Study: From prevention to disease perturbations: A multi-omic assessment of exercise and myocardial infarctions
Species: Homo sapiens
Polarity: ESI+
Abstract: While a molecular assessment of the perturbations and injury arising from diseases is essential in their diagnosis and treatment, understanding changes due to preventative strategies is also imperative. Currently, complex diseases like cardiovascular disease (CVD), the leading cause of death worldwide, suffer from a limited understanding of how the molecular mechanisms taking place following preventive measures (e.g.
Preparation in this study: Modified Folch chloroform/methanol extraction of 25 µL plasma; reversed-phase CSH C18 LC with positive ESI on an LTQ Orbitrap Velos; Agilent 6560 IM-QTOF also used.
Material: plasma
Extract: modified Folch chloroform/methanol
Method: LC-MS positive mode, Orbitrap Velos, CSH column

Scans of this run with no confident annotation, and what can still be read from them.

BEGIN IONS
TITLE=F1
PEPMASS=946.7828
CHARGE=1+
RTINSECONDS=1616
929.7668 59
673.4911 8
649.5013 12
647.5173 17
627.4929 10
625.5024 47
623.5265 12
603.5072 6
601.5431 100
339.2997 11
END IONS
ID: Best ion formula, uncertain: C61H104NO6+.

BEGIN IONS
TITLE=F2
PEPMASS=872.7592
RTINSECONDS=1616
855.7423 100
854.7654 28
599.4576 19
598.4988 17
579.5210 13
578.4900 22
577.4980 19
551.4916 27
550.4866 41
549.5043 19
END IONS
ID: Best ion formula, uncertain: C55H100NO6+. What was isolated is the M+2 isotope of that ion.

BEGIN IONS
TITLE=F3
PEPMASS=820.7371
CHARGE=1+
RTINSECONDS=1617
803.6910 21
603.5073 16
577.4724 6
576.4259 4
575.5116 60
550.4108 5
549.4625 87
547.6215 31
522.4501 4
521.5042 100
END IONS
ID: Best ion formula, uncertain: C51H98NO6+.

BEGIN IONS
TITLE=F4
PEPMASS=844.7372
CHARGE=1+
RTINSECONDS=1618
827.7394 98
809.7316 11
599.5173 17
577.5405 85
575.5385 15 C38H71O3+
571.4882 46
551.5400 32 C36H71O3+
549.5081 12
545.4307 13
523.4887 100 C37H63O+
END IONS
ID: Best ion formula, uncertain: C53H98NO6+.

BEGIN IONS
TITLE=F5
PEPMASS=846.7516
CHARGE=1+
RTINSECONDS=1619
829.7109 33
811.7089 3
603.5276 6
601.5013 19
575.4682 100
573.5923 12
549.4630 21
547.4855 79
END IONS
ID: Best ion formula, uncertain: C53H100NO6+.

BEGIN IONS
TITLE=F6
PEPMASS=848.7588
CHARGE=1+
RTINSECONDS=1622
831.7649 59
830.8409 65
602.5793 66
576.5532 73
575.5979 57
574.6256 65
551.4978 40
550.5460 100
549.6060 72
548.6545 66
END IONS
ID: Best ion formula, uncertain: C53H100NO6+. What was isolated is the M+2 isotope of that ion.

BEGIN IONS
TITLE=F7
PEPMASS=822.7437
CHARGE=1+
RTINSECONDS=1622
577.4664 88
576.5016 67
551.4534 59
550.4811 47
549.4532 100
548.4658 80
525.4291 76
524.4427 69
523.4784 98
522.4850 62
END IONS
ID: The ion is C51H98NO6+. What was isolated is the M+2 isotope of that ion.

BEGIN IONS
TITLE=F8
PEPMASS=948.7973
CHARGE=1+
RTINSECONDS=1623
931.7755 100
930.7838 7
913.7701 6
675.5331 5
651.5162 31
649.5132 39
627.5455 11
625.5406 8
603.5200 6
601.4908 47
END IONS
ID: Ion C61H106NO6+, likely [M+NH4]+ of C61H102O6; structure open.

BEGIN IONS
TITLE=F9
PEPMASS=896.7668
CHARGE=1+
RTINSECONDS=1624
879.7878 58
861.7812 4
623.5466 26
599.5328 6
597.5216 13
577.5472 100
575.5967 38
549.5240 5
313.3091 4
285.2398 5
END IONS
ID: Best ion formula, uncertain: C57H102NO6+.

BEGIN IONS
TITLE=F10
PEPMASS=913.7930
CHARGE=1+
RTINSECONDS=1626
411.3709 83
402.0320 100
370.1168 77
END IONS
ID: Best ion formula, uncertain: C57H105N2O6+. Another ion of the same compound would help confirm this.

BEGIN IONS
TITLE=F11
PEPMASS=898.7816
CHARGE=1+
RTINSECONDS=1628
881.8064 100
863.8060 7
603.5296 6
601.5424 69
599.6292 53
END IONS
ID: Best ion formula, uncertain: C57H104NO6+. A better scan would help confirm this.

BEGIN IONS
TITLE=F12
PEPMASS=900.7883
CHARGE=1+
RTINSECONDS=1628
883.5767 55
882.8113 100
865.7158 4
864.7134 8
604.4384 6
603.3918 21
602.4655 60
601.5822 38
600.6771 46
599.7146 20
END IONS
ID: Best ion formula, uncertain: C57H104NO6+. What was isolated is the M+2 isotope of that ion.

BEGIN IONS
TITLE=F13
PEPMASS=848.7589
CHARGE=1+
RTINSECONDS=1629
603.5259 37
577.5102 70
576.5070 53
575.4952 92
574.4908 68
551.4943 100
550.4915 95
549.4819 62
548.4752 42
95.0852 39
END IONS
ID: Best ion formula, uncertain: C53H100NO6+. What was isolated is the M+2 isotope of that ion.

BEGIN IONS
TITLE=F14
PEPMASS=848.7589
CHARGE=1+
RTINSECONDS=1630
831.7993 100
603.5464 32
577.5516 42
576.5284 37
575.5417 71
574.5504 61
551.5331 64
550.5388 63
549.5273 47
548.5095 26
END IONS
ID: Best ion formula, uncertain: C53H100NO6+. What was isolated is the M+2 isotope of that ion.

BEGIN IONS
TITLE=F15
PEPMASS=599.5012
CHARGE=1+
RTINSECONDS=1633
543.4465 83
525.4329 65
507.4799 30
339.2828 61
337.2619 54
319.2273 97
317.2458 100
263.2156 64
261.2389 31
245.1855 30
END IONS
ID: Best ion formula, uncertain: C39H67O4+. Much of the strong signal is not assigned to this ion.
